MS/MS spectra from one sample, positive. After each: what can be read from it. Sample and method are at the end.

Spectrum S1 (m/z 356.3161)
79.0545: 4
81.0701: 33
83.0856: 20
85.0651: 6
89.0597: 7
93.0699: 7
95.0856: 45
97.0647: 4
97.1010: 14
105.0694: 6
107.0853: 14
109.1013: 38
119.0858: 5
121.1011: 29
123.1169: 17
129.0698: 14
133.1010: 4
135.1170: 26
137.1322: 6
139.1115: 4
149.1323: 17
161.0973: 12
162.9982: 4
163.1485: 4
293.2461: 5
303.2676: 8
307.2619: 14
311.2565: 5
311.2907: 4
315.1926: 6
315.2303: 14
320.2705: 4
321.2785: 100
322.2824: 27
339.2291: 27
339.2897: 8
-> C21H42NO3+; most likely C21H38O3 as [M+NH4]+. No structure assigned. Estimated probability 0.84. Observed at 10.7 min.
Peak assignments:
79.0545: C6H7+
81.0701: C6H9+
83.0856: C6H11+
85.0651: C5H9O+
93.0699: C7H9+
95.0856: C7H11+
97.0647: C6H9O+
97.1010: C7H13+
105.0694: C8H9+
107.0853: C8H11+
109.1013: C8H13+
119.0858: C9H11+
121.1011: C9H13+
123.1169: C9H15+
129.0698: C10H9+
135.1170: C10H15+
137.1322: C10H17+
139.1115: C9H15O+
149.1323: C11H17+
163.1485: C12H19+
303.2676: C21H35O+
307.2619: C20H35O2+
321.2785: C21H37O2+
339.2897: C21H39O3+

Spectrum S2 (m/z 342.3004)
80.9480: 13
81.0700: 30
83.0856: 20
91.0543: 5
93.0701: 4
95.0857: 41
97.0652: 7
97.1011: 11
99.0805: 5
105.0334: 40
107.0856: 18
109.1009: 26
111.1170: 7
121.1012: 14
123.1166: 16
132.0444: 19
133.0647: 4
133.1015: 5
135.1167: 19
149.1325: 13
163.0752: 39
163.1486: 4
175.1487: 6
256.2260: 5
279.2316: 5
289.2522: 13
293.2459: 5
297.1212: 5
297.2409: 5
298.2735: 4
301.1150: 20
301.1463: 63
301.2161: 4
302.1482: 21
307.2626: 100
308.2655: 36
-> Ion formula probably C20H40NO3+. Estimated probability 0.60. Observed at 10.5 min.
Peak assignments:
81.0700: C6H9+
83.0856: C6H11+
91.0543: C7H7+
93.0701: C7H9+
95.0857: C7H11+
97.0652: C6H9O+
97.1011: C7H13+
99.0805: C6H11O+
105.0334: C7H5O+
107.0856: C8H11+
109.1009: C8H13+
111.1170: C8H15+
121.1012: C9H13+
123.1166: C9H15+
133.0647: C9H9O+
133.1015: C10H13+
135.1167: C10H15+
149.1325: C11H17+
163.1486: C12H19+
175.1487: C13H19+
256.2260: C15H30NO2+
279.2316: C18H31O2+
289.2522: C20H33O+
307.2626: C20H35O2+

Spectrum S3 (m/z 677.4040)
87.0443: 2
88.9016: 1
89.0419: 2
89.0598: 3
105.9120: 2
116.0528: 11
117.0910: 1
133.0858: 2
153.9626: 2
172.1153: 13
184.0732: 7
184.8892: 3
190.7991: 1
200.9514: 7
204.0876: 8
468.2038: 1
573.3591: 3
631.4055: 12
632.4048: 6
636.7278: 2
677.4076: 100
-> By mass alone: 117.0910 C6H13O2+, 89.0598 C4H9O2+, 87.0443 C4H7O2+. Possible markers: 89.0598 (polyethylene glycol unit). Observed at 10.4 min.

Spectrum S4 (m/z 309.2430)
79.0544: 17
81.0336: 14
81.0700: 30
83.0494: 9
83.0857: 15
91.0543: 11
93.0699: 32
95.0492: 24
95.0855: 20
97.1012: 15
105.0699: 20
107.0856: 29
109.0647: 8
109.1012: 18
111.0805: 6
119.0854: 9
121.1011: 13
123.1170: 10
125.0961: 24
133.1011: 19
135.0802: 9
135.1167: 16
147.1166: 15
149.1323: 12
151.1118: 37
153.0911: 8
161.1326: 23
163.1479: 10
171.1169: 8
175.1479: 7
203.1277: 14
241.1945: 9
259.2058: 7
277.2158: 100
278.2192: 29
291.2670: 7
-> Probably FA 18:3;O methyl ester, C19H32O3, as [M+H]+. Estimated probability 0.74. Observed at 11.0 min.
Peak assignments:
79.0544: C6H7+
81.0336: C5H5O+
81.0700: C6H9+
83.0494: C5H7O+
83.0857: C6H11+
91.0543: C7H7+
93.0699: C7H9+
95.0492: C6H7O+
95.0855: C7H11+
97.1012: C7H13+
105.0699: C8H9+
107.0856: C8H11+
109.0647: C7H9O+
109.1012: C8H13+
111.0805: C7H11O+
119.0854: C9H11+
121.1011: C9H13+
123.1170: C9H15+
125.0961: C8H13O+
133.1011: C10H13+
135.0802: C9H11O+
135.1167: C10H15+
147.1166: C11H15+
149.1323: C11H17+
151.1118: C10H15O+
153.0911: C9H13O2+
161.1326: C12H17+
163.1479: C12H19+
175.1479: C13H19+
241.1945: C18H25+
259.2058: C18H27O+
277.2158: C18H29O2+

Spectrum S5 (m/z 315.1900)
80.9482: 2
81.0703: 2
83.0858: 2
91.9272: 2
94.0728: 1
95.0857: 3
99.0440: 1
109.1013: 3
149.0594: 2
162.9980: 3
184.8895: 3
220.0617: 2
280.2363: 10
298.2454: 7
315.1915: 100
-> By mass alone: 109.1013 C8H13+, 99.0440 C5H7O2+, 95.0857 C7H11+, 83.0858 C6H11+, 81.0703 C6H9+. Observed at 10.8 min.

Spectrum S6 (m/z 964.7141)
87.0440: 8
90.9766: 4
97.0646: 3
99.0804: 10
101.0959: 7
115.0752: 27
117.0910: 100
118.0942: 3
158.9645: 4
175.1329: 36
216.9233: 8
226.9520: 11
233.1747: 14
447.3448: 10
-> Likely CC(O)COC(C)COC(C)COC(C)COC(C)COC(C)COC(C)COC(C)COC(C)COC(C)COC(C)COC(C)COC(C)COC(C)COC(C)COC(C)CO (C48H98O17, [M+NH4]+). Estimated probability 0.74. Observed at 10.7 min.
Peak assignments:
87.0440: C4H7O2+
99.0804: C6H11O+
101.0959: C6H13O+
115.0752: C6H11O2+
117.0910: C6H13O2+
175.1329: C9H19O3+
233.1747: C12H25O4+
Chance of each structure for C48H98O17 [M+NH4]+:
CC(O)COC(C)COC(C)COC(C)COC(C)COC(C)COC(C)COC(C)COC(C)COC(C)COC(C)COC(C)COC(C)COC(C)COC(C)COC(C)CO: 0.74
none of these: 0.26

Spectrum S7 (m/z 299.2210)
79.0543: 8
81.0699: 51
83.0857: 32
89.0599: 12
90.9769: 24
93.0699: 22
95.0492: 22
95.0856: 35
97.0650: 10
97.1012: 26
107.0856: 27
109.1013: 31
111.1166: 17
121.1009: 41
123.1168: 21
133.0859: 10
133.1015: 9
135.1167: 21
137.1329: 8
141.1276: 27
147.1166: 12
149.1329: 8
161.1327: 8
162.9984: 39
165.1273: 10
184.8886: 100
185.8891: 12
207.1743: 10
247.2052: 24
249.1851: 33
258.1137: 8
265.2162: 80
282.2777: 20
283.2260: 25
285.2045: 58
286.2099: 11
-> C17H31O4+; most likely C17H30O4 as [M+H]+. No structure assigned. A better scan would help confirm this. Estimated probability 0.82. Observed at 10.5 min.
Peak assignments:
79.0543: C6H7+
81.0699: C6H9+
83.0857: C6H11+
93.0699: C7H9+
95.0492: C6H7O+
95.0856: C7H11+
97.0650: C6H9O+
97.1012: C7H13+
107.0856: C8H11+
109.1013: C8H13+
111.1166: C8H15+
121.1009: C9H13+
123.1168: C9H15+
133.1015: C10H13+
135.1167: C10H15+
137.1329: C10H17+
141.1276: C9H17O+
147.1166: C11H15+
149.1329: C11H17+
161.1327: C12H17+
165.1273: C11H17O+
207.1743: C14H23O+
249.1851: C16H25O2+

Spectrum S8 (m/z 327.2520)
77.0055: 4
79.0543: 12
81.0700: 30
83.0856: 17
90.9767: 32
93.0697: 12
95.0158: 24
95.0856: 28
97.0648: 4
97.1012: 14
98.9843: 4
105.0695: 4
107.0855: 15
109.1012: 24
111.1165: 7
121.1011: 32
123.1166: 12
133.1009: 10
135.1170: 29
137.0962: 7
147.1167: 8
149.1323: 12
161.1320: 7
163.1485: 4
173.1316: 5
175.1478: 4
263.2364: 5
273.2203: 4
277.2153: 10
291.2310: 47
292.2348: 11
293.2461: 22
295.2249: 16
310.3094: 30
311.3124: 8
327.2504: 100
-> Losses from the precursor: 2 H2O to 291.2310. By mass alone: 163.1485 C12H19+, 149.1323 C11H17+, 137.0962 C9H13O+, 135.1170 C10H15+, 123.1166 C9H15+, 121.1011 C9H13+, 111.1165 C8H15+, 109.1012 C8H13+, 107.0855 C8H11+, 105.0695 C8H9+, 97.1012 C7H13+, 97.0648 C6H9O+, 95.0856 C7H11+, 93.0697 C7H9+, 83.0856 C6H11+, 81.0700 C6H9+, 79.0543 C6H7+. Observed at 10.5 min.

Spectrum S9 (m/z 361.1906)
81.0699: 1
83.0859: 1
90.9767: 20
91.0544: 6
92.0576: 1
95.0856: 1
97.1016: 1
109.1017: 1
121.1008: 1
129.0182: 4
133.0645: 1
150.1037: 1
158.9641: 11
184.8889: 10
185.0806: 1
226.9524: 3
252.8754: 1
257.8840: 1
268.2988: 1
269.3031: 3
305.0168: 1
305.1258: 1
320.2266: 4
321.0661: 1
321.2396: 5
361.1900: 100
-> By mass alone: 109.1017 C8H13+, 95.0856 C7H11+, 91.0544 C7H7+. Possible markers: 91.0544 (benzyl or tropylium). Observed at 10.6 min.

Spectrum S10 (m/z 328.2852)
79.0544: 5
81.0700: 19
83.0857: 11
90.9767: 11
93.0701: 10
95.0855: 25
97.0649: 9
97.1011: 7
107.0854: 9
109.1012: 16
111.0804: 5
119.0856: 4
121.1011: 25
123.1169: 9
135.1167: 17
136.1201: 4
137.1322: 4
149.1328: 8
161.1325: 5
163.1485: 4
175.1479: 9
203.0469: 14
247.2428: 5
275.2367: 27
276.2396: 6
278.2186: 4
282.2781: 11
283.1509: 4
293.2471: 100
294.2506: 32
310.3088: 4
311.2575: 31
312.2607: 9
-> A weak lead: FA 19:2;O, C19H34O3, [M+NH4]+. Estimated probability 0.50. Observed at 10.7 min.
Peak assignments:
79.0544: C6H7+
81.0700: C6H9+
83.0857: C6H11+
93.0701: C7H9+
95.0855: C7H11+
97.0649: C6H9O+
97.1011: C7H13+
107.0854: C8H11+
109.1012: C8H13+
111.0804: C7H11O+
121.1011: C9H13+
123.1169: C9H15+
135.1167: C10H15+
149.1328: C11H17+
161.1325: C12H17+
175.1479: C13H19+
247.2428: C18H31+
275.2367: C19H31O+
282.2781: C18H36NO+
293.2471: C19H33O2+
311.2575: C19H35O3+

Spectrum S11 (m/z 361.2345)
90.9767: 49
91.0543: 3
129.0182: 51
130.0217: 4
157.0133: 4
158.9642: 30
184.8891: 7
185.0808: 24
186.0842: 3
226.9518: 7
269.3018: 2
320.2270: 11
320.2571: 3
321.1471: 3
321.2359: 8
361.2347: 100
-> Ion formula probably C20H34NaO4+. Observed at 10.5 min.

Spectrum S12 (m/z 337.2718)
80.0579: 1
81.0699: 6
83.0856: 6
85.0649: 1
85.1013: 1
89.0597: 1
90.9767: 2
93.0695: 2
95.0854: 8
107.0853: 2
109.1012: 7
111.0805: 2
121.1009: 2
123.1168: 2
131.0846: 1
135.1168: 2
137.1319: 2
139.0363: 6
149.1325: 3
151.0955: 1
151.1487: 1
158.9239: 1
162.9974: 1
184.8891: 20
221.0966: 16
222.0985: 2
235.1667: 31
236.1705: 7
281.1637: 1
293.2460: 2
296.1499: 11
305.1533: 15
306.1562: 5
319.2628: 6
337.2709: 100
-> Losses from the precursor: H2O to 319.2628. By mass alone: 149.1325 C11H17+, 137.1319 C10H17+, 135.1168 C10H15+, 123.1168 C9H15+, 121.1009 C9H13+, 111.0805 C7H11O+, 109.1012 C8H13+, 107.0853 C8H11+, 95.0854 C7H11+, 93.0695 C7H9+, 83.0856 C6H11+, 81.0699 C6H9+. Observed at 10.8 min.

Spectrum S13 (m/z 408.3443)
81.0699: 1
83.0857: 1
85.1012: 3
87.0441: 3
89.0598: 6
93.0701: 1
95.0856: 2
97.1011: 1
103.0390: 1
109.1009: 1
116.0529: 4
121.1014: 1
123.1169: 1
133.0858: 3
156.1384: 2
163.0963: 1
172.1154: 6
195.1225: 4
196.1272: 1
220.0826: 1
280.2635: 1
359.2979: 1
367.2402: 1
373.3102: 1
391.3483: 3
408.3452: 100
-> C23H47NNaO3+; most likely C23H47NO3 as [M+Na]+. No structure assigned. Another ion of the same compound would help confirm this. Estimated probability 0.82. Observed at 11.0 min.
Peak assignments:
81.0699: C6H9+
83.0857: C6H11+
85.1012: C6H13+
87.0441: C4H7O2+
93.0701: C7H9+
95.0856: C7H11+
97.1011: C7H13+
103.0390: C4H7O3+
109.1009: C8H13+
121.1014: C9H13+
123.1169: C9H15+
156.1384: C9H18NO+
280.2635: C18H34NO+
408.3452: precursor

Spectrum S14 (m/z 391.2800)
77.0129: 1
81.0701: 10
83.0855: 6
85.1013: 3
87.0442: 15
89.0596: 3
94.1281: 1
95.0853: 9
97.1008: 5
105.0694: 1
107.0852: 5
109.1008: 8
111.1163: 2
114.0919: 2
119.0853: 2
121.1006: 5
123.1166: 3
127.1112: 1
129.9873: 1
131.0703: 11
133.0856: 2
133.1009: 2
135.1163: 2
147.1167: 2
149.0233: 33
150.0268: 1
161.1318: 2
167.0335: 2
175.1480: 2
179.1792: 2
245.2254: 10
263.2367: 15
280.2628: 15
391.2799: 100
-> By mass alone: 147.1167 C11H15+, 135.1163 C10H15+, 133.1009 C10H13+, 131.0703 C6H11O3+, 123.1166 C9H15+, 121.1006 C9H13+, 119.0853 C9H11+, 114.0919 C6H12NO+, 111.1163 C8H15+, 109.1008 C8H13+, 107.0852 C8H11+, 97.1008 C7H13+, 95.0853 C7H11+, 89.0596 C4H9O2+, 87.0442 C4H7O2+, 85.1013 C6H13+, 83.0855 C6H11+, 81.0701 C6H9+. Observed at 11.0 min.

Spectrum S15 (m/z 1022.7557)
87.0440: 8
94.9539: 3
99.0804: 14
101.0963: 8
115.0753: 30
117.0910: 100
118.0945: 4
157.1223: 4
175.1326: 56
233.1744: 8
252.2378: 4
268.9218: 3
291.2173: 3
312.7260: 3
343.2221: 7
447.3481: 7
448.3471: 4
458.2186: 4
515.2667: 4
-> Tentatively CC(O)COC(C)COC(C)COC(C)COC(C)COC(C)COC(C)COC(C)COC(C)COC(C)COC(C)COC(C)COC(C)COC(C)COC(C)COC(C)COC(C)CO (C51H104O18, [M+NH4]+). Estimated probability 0.59. Observed at 10.8 min.
Peak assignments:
87.0440: C4H7O2+
99.0804: C6H11O+
101.0963: C6H13O+
115.0753: C6H11O2+
117.0910: C6H13O2+
157.1223: C9H17O2+
175.1326: C9H19O3+
233.1744: C12H25O4+
447.3481: C28H47O4+
Chance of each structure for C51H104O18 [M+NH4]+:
CC(O)COC(C)COC(C)COC(C)COC(C)COC(C)COC(C)COC(C)COC(C)COC(C)COC(C)COC(C)COC(C)COC(C)COC(C)COC(C)COC(C)CO: 0.59
none of these: 0.41

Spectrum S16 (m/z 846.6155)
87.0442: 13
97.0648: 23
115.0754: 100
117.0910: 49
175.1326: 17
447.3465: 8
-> Ion formula probably C42H88NO15+. Estimated probability 0.65. Observed at 10.4 min.
Peak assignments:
87.0442: C4H7O2+
97.0648: C6H9O+
115.0754: C6H11O2+
117.0910: C6H13O2+
175.1326: C9H19O3+
447.3465: C28H47O4+
Chance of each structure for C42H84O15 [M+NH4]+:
CC(O)COC(C)COC(C)COC(C)COC(C)COC(C)COC(C)COC(C)COC(C)COC(C)COC(C)COC(C)COC(C)COCC1CO1 (in silico): 0.15
none of these: 0.85

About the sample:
Instrument: Q Exactive
Sample: method: positive mode; run type: blank
Project: Marine DOM Hawaii K-Bay Survey
